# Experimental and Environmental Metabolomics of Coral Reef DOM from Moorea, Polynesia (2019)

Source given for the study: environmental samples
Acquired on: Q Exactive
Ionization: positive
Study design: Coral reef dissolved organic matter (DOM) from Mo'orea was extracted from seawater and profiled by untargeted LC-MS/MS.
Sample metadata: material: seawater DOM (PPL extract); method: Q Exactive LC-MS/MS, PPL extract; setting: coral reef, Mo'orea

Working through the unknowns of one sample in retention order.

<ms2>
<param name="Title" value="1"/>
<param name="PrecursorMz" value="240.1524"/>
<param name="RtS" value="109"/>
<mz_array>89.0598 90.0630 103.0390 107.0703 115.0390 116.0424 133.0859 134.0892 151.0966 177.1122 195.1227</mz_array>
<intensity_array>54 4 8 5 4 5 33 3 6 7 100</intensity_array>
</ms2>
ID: [M+H]+ of C10H22O6, probably pentaethylene glycol, OCCOCCOCCOCCOCCO. Likely class: Organooxygen compounds. What was isolated is the M+1 isotope of that ion.

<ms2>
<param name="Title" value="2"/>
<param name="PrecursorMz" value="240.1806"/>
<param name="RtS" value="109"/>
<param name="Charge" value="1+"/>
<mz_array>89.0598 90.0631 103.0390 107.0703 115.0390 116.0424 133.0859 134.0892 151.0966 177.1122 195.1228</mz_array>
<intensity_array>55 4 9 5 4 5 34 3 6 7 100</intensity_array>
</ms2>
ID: [M+NH4]+ of C10H22O5, probably 3,6,9,12-Tetraoxatetradecan-1-ol, CCOCCOCCOCCOCCO. Likely class: Organooxygen compounds.
Peak assignments: 89.0598: C4H9O2+ | 103.0390: C4H7O3+ | 107.0703: C4H11O3+ (*OCCOCCO) | 151.0966: C6H15O4+ (*OCCOCCOCCO) | 177.1122: C8H17O4+ loss of C2H9NO | 195.1228: C8H19O5+ loss of C2H7N
Candidates for C10H22O5 [M+NH4]+, with the chance of each: 3,6,9,12-Tetraoxatetradecan-1-ol, CCOCCOCCOCCOCCO (0.72) | not listed (0.28)

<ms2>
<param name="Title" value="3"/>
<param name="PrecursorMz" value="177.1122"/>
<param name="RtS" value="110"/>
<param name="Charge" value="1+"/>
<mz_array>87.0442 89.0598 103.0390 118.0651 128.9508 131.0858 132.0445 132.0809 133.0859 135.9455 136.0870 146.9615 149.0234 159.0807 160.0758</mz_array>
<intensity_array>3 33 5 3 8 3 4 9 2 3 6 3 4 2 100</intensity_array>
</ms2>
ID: Ion C8H17O4+, likely [M+H]+ of C8H16O4; structure open. Much of the strong signal is not assigned to this ion.

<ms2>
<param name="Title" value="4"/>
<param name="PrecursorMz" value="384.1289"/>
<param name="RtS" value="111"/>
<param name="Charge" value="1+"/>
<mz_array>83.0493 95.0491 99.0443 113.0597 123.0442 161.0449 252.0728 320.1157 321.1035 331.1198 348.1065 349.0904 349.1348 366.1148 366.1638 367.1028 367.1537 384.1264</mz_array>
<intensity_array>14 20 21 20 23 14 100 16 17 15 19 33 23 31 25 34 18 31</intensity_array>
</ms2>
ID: Composition C17H22NO9+; not identified further. Another ion of the same compound would help confirm this.

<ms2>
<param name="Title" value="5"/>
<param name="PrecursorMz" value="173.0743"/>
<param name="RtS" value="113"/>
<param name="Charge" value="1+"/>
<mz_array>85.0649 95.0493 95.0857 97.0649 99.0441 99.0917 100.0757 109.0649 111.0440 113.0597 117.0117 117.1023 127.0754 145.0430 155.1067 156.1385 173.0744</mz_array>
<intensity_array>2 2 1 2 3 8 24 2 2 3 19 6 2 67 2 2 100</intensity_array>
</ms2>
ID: Ion C7H13N2OS+, likely [M+H]+ of C7H12N2OS; structure open.
Peak assignments: 99.0917: C5H11N2+ loss of C2H2OS | 100.0757: C5H10NO+ loss of C2H3NS | 117.0117: C3H5N2OS+ loss of C4H8 | 145.0430: C5H9N2OS+ loss of C2H4 | 173.0744: C7H13N2OS+ (precursor)

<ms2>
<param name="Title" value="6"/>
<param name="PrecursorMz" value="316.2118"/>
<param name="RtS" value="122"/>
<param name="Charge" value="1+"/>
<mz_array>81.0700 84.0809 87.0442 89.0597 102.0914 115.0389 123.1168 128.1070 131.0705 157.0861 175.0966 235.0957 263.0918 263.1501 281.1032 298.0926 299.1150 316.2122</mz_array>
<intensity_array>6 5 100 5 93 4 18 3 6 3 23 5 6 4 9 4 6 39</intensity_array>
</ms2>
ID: Ion C16H30NO5+, likely [M+H]+ of C16H29NO5; structure open.
Peak assignments: 81.0700: C6H9+ | 84.0809: C5H10N+ | 87.0442: C4H7O2+ | 89.0597: C4H9O2+ | 102.0914: C5H12NO+ | 115.0389: C5H7O3+ | 123.1168: C9H15+ | 131.0705: C6H11O3+ | 175.0966: C8H15O4+ | 316.2122: C16H30NO5+ (precursor)
Candidates for C16H29NO5 [M+H]+, with the chance of each: COC(=O)CCC(=O)OCCN1C(C)(C)CC(O)CC1(C)C (0.20) | CC1(C)CC(OC(=O)CCCC(=O)O)CC(C)(C)N1CCO (in silico) (0.10) | not listed (0.70)

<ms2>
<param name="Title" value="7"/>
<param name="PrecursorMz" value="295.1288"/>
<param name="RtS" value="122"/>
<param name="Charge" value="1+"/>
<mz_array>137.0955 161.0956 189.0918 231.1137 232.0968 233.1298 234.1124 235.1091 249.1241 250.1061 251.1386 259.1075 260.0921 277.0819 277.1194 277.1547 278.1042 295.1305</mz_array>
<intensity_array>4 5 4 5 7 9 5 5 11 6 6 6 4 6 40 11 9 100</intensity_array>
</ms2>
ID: Composition C14H19N2O5+; not identified further.

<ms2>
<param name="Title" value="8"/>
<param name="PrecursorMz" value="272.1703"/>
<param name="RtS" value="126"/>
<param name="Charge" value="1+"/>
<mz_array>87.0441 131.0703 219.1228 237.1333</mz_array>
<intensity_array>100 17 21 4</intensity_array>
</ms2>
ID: Ion C10H26NO7+, likely [M+NH4]+ of C10H22O7; structure open.
Peak assignments: 87.0441: C4H7O2+ | 131.0703: C6H11O3+ | 219.1228: C10H19O5+ loss of 2 H2O + NH3 | 237.1333: C10H21O6+ loss of H2O + NH3

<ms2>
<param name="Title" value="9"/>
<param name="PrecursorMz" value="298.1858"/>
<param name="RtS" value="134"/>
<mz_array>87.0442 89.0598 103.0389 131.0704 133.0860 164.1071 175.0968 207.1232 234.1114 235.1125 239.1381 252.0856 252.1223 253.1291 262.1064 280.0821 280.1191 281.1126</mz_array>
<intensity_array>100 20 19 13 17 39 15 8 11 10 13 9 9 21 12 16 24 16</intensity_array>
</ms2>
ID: Tentative composition C12H28NO7+.
Peak assignments: 87.0442: C4H7O2+ | 89.0598: C4H9O2+ | 103.0389: C4H7O3+ | 131.0704: C6H11O3+ | 133.0860: C6H13O3+ | 164.1071: C10H14NO+ | 207.1232: C9H19O5+ loss of C3H9NO2 | 253.1291: C10H21O7+ loss of C2H7N

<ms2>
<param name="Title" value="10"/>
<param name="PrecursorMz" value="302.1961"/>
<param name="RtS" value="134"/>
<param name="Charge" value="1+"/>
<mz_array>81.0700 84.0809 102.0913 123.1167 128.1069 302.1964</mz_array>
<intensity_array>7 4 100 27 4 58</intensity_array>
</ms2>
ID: Tentatively CC1(C)CC(OC(=O)CCC(=O)O)CC(C)(C)N1CCO or a related isomer (C15H27NO5, [M+H]+).
Peak assignments: 81.0700: C6H9+ | 84.0809: C5H10N+ | 102.0913: C5H12NO+ | 123.1167: C9H15+ | 302.1964: C15H28NO5+ (precursor)
Candidates for C15H27NO5 [M+H]+, with the chance of each: CC1(C)CC(OC(=O)CCC(=O)O)CC(C)(C)N1CCO (0.38) | CC1(C)CC(O)CC(C)(C)N1CCOC(=O)CCC(=O)O (0.05) | CCON1C(C)(C)CC(OC(=O)CCC(=O)O)CC1(C)C (0.04) | CC(O)N1C(C)(C)CC(OC(=O)CCC(=O)O)CC1(C)C (0.03) | not listed (0.50)

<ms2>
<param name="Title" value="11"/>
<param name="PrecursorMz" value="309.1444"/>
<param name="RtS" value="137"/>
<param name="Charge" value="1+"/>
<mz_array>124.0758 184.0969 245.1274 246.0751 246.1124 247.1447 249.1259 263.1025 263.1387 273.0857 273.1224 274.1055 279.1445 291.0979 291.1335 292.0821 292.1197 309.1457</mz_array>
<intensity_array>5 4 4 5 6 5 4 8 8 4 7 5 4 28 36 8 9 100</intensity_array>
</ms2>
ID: Composition C15H21N2O5+; not identified further.

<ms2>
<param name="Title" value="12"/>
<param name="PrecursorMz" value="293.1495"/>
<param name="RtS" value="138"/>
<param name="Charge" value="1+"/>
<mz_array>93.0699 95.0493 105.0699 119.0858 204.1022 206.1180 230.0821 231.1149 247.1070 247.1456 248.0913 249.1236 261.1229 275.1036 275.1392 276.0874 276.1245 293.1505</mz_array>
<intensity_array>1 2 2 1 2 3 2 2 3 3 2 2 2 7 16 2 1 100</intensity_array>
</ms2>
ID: Tentative composition C15H21N2O4+.
Peak assignments: 93.0699: C7H9+ | 95.0493: C6H7O+ | 105.0699: C8H9+ | 119.0858: C9H11+ | 204.1022: C12H14NO2+ loss of C3H7NO2 | 206.1180: C12H16NO2+ loss of C3H5NO2 | 230.0821: C13H12NO3+ loss of C2H9NO | 247.1070: C13H15N2O3+ loss of C2H6O | 248.0913: C13H14NO4+ loss of C2H7N | 249.1236: C13H17N2O3+ loss of C2H4O | 261.1229: C14H17N2O3+ loss of CH4O | 275.1392: C15H19N2O3+ loss of H2O | 293.1505: C15H21N2O4+ (precursor)

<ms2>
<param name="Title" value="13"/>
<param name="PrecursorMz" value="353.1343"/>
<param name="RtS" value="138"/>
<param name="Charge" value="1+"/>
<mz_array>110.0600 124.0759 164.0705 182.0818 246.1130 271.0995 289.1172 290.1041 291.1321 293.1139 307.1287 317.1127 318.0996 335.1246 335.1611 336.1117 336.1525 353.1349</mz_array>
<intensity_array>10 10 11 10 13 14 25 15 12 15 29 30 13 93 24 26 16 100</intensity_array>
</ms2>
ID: Tentative composition C16H21N2O7+.
Peak assignments: 110.0600: C6H8NO+ | 124.0759: C7H10NO+ | 164.0705: C9H10NO2+ | 182.0818: C9H12NO3+ | 246.1130: C14H16NO3+ | 293.1139: C14H17N2O5+ loss of C2H4O2 | 307.1287: C15H19N2O5+ loss of CH2O2 | 317.1127: C16H17N2O5+ loss of 2 H2O | 335.1246: C16H19N2O6+ loss of H2O | 353.1349: C16H21N2O7+ (precursor)

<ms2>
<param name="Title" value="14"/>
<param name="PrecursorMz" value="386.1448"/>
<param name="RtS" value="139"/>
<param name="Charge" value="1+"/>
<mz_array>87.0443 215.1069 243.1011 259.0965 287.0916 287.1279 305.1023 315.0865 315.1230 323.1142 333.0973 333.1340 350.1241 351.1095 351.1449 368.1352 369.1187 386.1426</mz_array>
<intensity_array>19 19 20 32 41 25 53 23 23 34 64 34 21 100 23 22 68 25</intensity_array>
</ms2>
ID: Composition C17H24NO9+; not identified further.
Peak assignments: 87.0443: C4H7O2+ | 215.1069: C14H15O2+ | 243.1011: C15H15O3+ | 259.0965: C15H15O4+ | 287.0916: C16H15O5+ loss of CH9NO4 | 305.1023: C16H17O6+ loss of CH7NO3 | 315.0865: C17H15O6+ loss of H9NO3 | 333.0973: C17H17O7+ loss of 2 H2O + NH3 | 350.1241: C17H20NO7+ loss of 2 H2O | 368.1352: C17H22NO8+ loss of H2O | 369.1187: C17H21O9+ loss of NH3 | 386.1426: C17H24NO9+ (precursor)

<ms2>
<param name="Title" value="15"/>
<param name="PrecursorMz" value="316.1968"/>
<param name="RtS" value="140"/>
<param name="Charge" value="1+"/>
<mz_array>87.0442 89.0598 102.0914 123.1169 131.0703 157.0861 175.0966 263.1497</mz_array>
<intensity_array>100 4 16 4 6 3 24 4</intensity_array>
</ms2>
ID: Tentative composition C12H30NO8+.
Peak assignments: 87.0442: C4H7O2+ | 131.0703: C6H11O3+ | 263.1497: C12H23O6+ loss of 2 H2O + NH3

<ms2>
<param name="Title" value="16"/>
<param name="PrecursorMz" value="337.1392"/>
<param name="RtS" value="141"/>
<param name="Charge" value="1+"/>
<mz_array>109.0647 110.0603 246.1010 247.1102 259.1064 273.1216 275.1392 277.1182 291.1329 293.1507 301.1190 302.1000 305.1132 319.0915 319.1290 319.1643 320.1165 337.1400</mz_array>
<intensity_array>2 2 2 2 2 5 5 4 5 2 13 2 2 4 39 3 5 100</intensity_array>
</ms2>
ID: Ion C16H21N2O6+, likely [M+H]+ of C16H20N2O6; structure open.
Peak assignments: 109.0647: C7H9O+ | 110.0603: C6H8NO+ | 273.1216: C12H19NO6+• | 275.1392: C15H19N2O3+ loss of CH2O3 | 277.1182: C14H17N2O4+ loss of C2H4O2 | 301.1190: C16H17N2O4+ loss of 2 H2O | 305.1132: C15H17N2O5+ loss of CH4O | 319.1290: C16H19N2O5+ loss of H2O | 337.1400: C16H21N2O6+ (precursor)

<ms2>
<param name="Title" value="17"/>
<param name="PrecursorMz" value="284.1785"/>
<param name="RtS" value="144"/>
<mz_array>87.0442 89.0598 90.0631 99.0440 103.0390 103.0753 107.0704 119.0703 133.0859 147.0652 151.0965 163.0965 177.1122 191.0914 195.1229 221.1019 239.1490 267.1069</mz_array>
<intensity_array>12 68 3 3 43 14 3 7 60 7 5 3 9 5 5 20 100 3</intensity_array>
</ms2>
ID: [M+H]+ of C12H26O7, probably Hexaethylene glycol, OCCOCCOCCOCCOCCOCCO. What was isolated is the M+1 isotope of that ion.

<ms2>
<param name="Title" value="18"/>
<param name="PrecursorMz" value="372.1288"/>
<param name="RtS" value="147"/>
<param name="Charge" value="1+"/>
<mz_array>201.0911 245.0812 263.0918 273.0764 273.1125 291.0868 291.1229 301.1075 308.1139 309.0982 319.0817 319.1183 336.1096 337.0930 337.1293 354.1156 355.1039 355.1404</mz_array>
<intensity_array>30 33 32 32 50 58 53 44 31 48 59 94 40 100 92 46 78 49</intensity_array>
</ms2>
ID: Composition C16H22NO9+; not identified further.

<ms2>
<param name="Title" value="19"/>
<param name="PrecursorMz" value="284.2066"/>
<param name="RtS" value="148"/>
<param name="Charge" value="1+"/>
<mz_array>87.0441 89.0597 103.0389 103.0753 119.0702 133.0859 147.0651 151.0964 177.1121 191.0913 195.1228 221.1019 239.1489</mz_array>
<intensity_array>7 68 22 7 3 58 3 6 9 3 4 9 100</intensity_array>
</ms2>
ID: Ion C12H30NO6+, likely [M+NH4]+ of C12H26O6; structure open.
Peak assignments: 87.0441: C4H7O2+ | 89.0597: C4H9O2+ | 103.0389: C4H7O3+ | 103.0753: C5H11O2+ | 133.0859: C6H13O3+ | 151.0964: C6H15O4+ | 195.1228: C8H19O5+ loss of C4H11NO | 239.1489: C10H23O6+ loss of C2H7N

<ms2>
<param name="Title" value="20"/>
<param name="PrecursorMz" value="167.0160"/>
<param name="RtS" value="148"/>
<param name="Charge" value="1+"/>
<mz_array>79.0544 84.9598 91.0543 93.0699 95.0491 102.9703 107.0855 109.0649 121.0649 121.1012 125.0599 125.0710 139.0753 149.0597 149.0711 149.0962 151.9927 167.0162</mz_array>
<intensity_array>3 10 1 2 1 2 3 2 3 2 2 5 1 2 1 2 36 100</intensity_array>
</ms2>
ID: By mass alone: 79.0544 C6H7+. Formula candidates: C8H7O2S+ (32% of fragment height).

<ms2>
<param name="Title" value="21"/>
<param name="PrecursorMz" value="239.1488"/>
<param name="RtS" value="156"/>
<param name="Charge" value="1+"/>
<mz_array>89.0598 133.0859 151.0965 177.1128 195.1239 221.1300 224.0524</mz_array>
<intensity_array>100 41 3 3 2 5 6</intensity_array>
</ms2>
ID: [M+H]+ of C10H22O6, probably pentaethylene glycol, OCCOCCOCCOCCOCCO. Likely class: Organooxygen compounds.
Peak assignments: 89.0598: C4H9O2+ (*CCOCCO) | 133.0859: C6H13O3+ (*CCOCCOCCO)
Candidates for C10H22O6 [M+H]+, with the chance of each: pentaethylene glycol, OCCOCCOCCOCCOCCO (0.83) | not listed (0.17)

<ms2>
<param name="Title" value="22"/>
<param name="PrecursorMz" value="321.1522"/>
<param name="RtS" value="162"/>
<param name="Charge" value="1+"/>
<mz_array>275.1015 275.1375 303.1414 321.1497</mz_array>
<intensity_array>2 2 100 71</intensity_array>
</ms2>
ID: Losses from the precursor: H2O to 303.1414. Formula candidates: C18H25O3S+ (61% of fragment height). The first would be C18H24O3S as [M+H]+.

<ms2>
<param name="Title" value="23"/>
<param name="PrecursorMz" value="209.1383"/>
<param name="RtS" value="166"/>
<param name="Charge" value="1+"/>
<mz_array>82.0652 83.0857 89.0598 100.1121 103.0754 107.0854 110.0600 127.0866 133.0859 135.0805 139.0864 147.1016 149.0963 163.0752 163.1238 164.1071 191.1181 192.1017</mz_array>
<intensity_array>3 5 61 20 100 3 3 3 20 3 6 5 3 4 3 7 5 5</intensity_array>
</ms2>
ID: [M+H]+ of C9H20O5; best candidate, uncertain: COCCOCCOCCOCCO.
Peak assignments: 83.0857: C6H11+ | 89.0598: C4H9O2+ | 103.0754: C5H11O2+ | 133.0859: C6H13O3+ loss of C3H8O2 | 147.1016: C7H15O3+ loss of C2H6O2
Candidates for C9H20O5 [M+H]+, with the chance of each: COCCOCCOCCOCCO (0.57) | not listed (0.43)

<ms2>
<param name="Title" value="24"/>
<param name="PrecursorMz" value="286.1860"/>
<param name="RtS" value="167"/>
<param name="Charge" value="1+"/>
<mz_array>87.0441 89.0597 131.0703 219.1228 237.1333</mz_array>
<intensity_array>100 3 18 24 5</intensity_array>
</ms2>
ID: Ion C11H28NO7+, likely [M+NH4]+ of C11H24O7; structure open.
Peak assignments: 87.0441: C4H7O2+ | 131.0703: C6H11O3+ | 219.1228: C10H19O5+ loss of CH9NO2 | 237.1333: C10H21O6+ loss of CH7NO
Candidates for C11H24O7 [M+NH4]+, with the chance of each: COC(O)COCCOCCOCCOCCO (0.15) | not listed (0.85)

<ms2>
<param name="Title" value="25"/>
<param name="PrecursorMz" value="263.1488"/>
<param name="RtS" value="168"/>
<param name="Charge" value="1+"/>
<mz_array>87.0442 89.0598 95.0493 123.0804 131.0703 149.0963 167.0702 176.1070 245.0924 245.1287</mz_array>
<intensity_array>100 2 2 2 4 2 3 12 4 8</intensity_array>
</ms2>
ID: Ion C12H23O6+, likely [M+H]+ of C12H22O6; structure open.
Peak assignments: 87.0442: C4H7O2+
